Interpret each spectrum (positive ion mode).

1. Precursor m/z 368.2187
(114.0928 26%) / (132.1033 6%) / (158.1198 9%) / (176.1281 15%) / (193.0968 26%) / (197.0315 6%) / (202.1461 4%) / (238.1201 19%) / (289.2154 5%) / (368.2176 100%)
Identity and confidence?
Low-mass fragments fit 158.1198 C8H16NO2+. Ranked ion formulas (unconfirmed): C18H30N3O5+ (score 0.24, explains 88%). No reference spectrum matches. Elutes at 0.9 min.

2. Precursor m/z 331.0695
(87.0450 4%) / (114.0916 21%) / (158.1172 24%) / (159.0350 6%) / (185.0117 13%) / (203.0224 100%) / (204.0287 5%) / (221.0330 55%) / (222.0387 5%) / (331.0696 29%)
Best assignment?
Losses from the precursor: C6H10O4 to 185.0117. Ranked ion formulas (unconfirmed): C12H16N2O7P+ (score 0.40, explains 88%). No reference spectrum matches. Elutes at 0.9 min.

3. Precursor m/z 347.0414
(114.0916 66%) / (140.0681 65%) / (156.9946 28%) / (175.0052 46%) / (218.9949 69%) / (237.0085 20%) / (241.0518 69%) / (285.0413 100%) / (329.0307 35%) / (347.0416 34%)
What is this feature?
Likely iron adduct ion: FeC12H19O8+. This scan alone may not settle the call. Elutes at 0.9 min.

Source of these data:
Species: Homo sapiens
Mass spectrometer: Q Exactive
Study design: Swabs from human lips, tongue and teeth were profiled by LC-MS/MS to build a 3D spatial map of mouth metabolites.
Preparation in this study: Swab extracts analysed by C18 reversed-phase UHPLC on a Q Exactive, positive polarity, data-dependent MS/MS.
Material: mouth swab
Method: C18 RP-UHPLC, Q Exactive, positive mode
Title: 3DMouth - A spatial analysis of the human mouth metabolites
